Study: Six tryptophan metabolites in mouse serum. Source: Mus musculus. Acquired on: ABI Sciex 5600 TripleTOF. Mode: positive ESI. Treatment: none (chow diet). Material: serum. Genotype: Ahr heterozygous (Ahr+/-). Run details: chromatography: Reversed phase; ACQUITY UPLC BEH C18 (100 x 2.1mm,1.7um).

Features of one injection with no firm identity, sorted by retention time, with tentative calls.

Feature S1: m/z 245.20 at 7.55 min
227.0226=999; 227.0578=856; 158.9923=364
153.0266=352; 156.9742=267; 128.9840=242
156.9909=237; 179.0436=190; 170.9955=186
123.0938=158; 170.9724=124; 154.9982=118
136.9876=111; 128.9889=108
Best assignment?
Likely inorganic or metal-containing ion. This scan alone may not settle the call. (p = 0.78)

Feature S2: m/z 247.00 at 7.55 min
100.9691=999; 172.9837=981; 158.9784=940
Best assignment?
Likely inorganic or metal-containing ion. This scan alone may not settle the call. (p = 0.78)

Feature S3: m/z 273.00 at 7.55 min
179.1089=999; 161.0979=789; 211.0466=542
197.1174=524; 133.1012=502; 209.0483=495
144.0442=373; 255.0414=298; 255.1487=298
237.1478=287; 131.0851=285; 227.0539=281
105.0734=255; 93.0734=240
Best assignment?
Unknown.

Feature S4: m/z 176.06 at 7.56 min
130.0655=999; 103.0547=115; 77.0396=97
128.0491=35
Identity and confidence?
Likely inorganic or metal-containing ion. This scan alone may not settle the call. (p = 0.78)

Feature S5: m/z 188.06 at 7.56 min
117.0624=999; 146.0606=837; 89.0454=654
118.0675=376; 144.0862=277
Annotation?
Likely inorganic or metal-containing ion. This scan alone may not settle the call. (p = 0.78)

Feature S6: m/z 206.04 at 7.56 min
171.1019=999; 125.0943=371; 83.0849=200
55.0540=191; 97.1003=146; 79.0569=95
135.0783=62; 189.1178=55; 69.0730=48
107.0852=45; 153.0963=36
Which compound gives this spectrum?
No annotation.

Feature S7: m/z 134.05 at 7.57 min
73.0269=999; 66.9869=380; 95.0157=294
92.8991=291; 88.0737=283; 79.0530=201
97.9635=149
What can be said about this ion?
Likely inorganic or metal-containing ion. This scan alone may not settle the call. (p = 0.78)

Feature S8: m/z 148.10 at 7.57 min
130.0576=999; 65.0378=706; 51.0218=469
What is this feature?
Likely inorganic or metal-containing ion. This scan alone may not settle the call. (p = 0.78)

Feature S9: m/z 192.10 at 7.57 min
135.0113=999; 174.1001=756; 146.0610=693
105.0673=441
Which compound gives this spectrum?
Likely inorganic or metal-containing ion. This scan alone may not settle the call. (p = 0.78)

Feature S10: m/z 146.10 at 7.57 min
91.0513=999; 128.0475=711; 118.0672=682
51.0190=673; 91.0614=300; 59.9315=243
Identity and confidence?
Likely inorganic or metal-containing ion. This scan alone may not settle the call. (p = 0.78)

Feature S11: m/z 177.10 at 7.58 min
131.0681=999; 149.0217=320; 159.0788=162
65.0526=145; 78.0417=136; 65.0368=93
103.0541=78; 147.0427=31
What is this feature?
Likely inorganic or metal-containing ion. This scan alone may not settle the call. (p = 0.78)

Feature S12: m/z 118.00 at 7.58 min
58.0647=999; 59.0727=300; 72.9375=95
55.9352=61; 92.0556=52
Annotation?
Likely inorganic or metal-containing ion. This scan alone may not settle the call. (p = 0.78)

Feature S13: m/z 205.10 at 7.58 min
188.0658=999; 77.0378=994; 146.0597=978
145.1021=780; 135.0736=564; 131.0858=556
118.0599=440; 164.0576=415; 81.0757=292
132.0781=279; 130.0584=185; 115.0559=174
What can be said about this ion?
Likely inorganic or metal-containing ion. This scan alone may not settle the call. (p = 0.78)

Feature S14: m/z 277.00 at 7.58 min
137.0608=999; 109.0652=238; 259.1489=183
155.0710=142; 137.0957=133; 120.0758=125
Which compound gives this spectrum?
Likely inorganic or metal-containing ion. This scan alone may not settle the call. (p = 0.78)

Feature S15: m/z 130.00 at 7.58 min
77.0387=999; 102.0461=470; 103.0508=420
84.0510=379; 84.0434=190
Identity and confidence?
Likely inorganic or metal-containing ion. This scan alone may not settle the call. (p = 0.78)

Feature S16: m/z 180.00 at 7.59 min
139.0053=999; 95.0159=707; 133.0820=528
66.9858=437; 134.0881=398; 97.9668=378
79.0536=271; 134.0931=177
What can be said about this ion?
Likely calcium adduct ion: CaC6H8N2S+. (p = 0.60)

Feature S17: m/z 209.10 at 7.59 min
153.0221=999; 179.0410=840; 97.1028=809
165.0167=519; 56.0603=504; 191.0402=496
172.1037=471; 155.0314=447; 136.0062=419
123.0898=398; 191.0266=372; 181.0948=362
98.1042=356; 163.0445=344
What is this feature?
Likely inorganic or metal-containing ion. This scan alone may not settle the call. (p = 0.78)

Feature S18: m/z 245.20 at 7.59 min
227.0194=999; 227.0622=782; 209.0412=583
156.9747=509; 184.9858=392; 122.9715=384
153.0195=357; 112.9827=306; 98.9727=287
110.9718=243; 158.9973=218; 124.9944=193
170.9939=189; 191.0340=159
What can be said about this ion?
Likely inorganic or metal-containing ion. This scan alone may not settle the call. (p = 0.78)

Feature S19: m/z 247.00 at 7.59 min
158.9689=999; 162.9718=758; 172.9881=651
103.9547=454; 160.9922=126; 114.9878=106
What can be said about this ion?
Likely inorganic or metal-containing ion. This scan alone may not settle the call. (p = 0.78)

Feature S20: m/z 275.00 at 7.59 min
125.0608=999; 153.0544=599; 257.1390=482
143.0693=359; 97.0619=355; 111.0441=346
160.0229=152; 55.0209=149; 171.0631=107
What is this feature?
Unassigned.

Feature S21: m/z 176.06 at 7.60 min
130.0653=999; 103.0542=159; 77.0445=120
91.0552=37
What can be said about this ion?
Likely inorganic or metal-containing ion. This scan alone may not settle the call. (p = 0.78)

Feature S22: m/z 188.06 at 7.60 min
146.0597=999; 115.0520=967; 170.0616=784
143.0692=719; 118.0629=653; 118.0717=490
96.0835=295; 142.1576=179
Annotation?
Likely inorganic or metal-containing ion. This scan alone may not settle the call. (p = 0.78)

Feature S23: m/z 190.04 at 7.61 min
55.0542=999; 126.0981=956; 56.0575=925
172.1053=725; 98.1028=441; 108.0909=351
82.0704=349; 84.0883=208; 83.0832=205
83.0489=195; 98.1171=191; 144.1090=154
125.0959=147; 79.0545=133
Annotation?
Likely inorganic or metal-containing ion. This scan alone may not settle the call. (p = 0.78)

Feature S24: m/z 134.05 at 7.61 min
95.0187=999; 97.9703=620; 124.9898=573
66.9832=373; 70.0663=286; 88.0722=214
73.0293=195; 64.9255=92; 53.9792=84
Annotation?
Likely inorganic or metal-containing ion. This scan alone may not settle the call. (p = 0.78)

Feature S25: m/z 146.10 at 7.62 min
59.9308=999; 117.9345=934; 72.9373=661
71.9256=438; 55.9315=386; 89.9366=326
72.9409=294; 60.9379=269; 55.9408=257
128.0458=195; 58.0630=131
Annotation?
Likely inorganic or metal-containing ion. (p = 0.80)

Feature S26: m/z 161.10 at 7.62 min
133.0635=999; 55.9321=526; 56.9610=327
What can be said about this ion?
Likely inorganic or metal-containing ion. This scan alone may not settle the call. (p = 0.78) The spectrum may be mixed.

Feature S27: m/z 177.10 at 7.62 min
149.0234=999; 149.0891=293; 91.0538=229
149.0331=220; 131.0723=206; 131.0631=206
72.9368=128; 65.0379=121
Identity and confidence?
Likely inorganic or metal-containing ion. This scan alone may not settle the call. (p = 0.78)

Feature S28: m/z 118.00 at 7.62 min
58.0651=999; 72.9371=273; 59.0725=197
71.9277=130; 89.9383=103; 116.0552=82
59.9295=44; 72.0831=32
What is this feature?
Likely inorganic or metal-containing ion. This scan alone may not settle the call. (p = 0.78)

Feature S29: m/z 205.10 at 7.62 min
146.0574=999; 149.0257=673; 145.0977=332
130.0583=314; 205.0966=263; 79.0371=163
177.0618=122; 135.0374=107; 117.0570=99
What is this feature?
Likely inorganic or metal-containing ion. This scan alone may not settle the call. (p = 0.78)
